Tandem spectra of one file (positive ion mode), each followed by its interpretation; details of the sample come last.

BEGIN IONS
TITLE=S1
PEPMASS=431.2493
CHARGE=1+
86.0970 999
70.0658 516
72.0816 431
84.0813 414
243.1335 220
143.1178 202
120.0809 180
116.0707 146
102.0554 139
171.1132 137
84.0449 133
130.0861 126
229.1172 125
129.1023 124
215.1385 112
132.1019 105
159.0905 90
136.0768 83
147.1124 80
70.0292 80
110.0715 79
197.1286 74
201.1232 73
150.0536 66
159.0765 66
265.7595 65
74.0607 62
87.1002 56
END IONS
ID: Peaks explained: 86.0970 C5H12N+, 70.0658 C4H8N+. Tentatively CCC(C)C(N)C(=O)NC(C)C(=O)NC(C(=O)NC(CCC(=O)O)C(=O)O)C(C)C or a related isomer (C19H34N4O7, [M+H]+). Confidence 0.51. Elutes at 2.6 min.

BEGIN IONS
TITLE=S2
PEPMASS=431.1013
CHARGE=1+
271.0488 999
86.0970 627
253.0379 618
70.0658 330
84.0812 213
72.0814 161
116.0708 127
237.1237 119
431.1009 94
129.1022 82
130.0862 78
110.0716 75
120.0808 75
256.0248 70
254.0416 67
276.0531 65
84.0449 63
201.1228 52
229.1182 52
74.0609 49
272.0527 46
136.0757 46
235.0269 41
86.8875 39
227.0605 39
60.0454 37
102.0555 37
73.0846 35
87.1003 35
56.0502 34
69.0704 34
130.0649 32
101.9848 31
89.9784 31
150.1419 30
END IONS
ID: By mass alone: 116.0708 C5H10NO2+, 86.0970 C5H12N+, 84.0812 C5H10N+, 72.0814 C4H10N+, 70.0658 C4H8N+. Formula candidates: C19H19N4O6S+ (100% of fragment height). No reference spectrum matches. Elutes at 2.7 min.

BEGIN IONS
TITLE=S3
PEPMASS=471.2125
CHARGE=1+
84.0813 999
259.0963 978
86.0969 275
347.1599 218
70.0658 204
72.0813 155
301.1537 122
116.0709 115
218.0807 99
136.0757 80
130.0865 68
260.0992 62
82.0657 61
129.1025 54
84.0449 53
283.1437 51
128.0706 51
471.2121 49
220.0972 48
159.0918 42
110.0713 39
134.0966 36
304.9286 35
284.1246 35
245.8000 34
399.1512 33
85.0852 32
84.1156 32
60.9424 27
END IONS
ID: By mass alone: 116.0709 C5H10NO2+, 86.0969 C5H12N+, 84.0813 C5H10N+, 72.0813 C4H10N+, 70.0658 C4H8N+. Formula candidates: C25H31N2O7+ (94% of fragment height). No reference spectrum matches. Elutes at 2.8 min.

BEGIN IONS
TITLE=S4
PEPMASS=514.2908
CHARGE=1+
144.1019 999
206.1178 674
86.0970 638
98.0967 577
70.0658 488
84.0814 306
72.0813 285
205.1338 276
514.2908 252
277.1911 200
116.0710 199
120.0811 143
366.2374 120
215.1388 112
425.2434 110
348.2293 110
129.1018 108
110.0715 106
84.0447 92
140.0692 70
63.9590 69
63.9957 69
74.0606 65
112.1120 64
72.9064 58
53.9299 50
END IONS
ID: By mass alone: 98.0967 C6H12N+, 86.0970 C5H12N+, 84.0814 C5H10N+, 72.0813 C4H10N+, 70.0658 C4H8N+. Formula candidates: C28H40N3O6+ (91% of fragment height). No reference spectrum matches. Elutes at 2.9 min.

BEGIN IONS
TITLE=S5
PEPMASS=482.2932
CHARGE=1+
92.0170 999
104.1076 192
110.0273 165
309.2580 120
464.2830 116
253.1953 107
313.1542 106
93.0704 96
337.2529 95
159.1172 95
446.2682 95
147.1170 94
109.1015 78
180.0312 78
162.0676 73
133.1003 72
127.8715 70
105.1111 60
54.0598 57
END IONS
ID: Neutral losses: H2O to 464.2830. Formula candidates: C26H44NO5S+ (71% of fragment height). Assuming C26H44NO5S+: peaks explained: 464.2830 C26H42NO4S+, 309.2580 C23H33+, 253.1953 C19H25+, 110.0273 C2H8NO2S+, 104.1076 C5H14NO+, 92.0170 C2H6NOS+. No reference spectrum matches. Elutes at 4.3 min.

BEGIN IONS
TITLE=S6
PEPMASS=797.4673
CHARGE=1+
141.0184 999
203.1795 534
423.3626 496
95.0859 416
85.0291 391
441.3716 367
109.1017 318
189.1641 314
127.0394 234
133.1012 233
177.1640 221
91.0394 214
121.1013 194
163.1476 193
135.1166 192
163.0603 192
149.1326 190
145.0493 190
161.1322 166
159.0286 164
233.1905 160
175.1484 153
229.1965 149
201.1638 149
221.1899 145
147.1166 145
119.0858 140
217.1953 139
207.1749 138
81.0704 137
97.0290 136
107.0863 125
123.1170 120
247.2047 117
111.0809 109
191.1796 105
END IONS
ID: Fragments: 441.3716 C30H49O2+, 423.3626 C30H47O+, 203.1795 C15H23+, 141.0184 C6H5O4+, 95.0859 C7H11+, 85.0291 C4H5O2+. Tentatively Soyasaponin III, CC1(C)CC(O)C2(C)CCC3(C)C(=CCC4C5(C)CCC(OC6OC(C(=O)O)C(O)C(O)C6OC6OC(CO)C(O)C(O)C6O)C(C)(CO)C5CCC43C)C2C1 or a related isomer (C42H68O14, [M+H]+). Confidence 0.52. Elutes at 5.1 min.
Ranked candidates for C42H68O14 [M+H]+: Soyasaponin III, CC1(C)CC(O)C2(C)CCC3(C)C(=CCC4C5(C)CCC(OC6OC(C(=O)O)C(O)C(O)C6OC6OC(CO)C(O)C(O)C6O)C(C)(CO)C5CCC43C)C2C1, p=0.29; something else, p=0.71

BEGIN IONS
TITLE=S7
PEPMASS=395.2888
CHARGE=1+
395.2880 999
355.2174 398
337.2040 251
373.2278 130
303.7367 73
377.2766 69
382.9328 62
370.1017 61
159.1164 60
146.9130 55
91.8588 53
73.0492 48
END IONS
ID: Composition C20H40N2NaO4+; not identified further. This ion alone may not settle the call. Elutes at 5.2 min.

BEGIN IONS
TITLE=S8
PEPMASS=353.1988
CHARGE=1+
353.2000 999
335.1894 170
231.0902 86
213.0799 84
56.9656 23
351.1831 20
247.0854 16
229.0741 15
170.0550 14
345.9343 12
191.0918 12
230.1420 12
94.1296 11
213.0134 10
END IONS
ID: Likely metal adduct ion. Confidence 0.64. Elutes at 5.3 min.

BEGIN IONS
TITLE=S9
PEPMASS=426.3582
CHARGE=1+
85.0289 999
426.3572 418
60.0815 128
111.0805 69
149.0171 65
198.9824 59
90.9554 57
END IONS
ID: Fragments: 85.0289 C4H5O2+, 60.0815 C3H10N+. Best ion formula, uncertain: C25H48NO4+. Confidence 0.86. Elutes at 6.8 min.

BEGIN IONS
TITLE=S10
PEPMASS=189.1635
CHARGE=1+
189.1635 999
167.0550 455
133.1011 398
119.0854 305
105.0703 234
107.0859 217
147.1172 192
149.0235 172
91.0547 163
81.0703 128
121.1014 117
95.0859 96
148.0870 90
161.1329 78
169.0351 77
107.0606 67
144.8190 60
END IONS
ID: Neutral losses: C2H4 to 161.1329, C3H6 to 147.1172, C4H8 to 133.1011, C5H8 to 121.1014. Fragments: 147.1172 C11H15+, 133.1011 C10H13+, 119.0854 C9H11+, 107.0859 C8H11+, 105.0703 C8H9+, 91.0547 C7H7+. Composition C14H21+; not identified further. Confidence 0.95. Elutes at 7.5 min.

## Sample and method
Organism: Rattus norvegicus
Acquired on: Q Exactive
Study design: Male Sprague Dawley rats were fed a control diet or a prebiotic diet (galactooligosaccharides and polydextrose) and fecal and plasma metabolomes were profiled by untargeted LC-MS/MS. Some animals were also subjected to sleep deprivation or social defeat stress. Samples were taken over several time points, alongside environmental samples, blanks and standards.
Treatment: prebiotic diet (GOS and polydextrose)
Strain: Sprague Dawley
Material: feces
Extract: methanol-water methanol-water (1:1)
Method: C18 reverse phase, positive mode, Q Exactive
Time: time point 1
Latitude and longitude as deposited: 42.06 N, 87.67 W
Data set: ONR Primary - Stool and Plasma
Tags: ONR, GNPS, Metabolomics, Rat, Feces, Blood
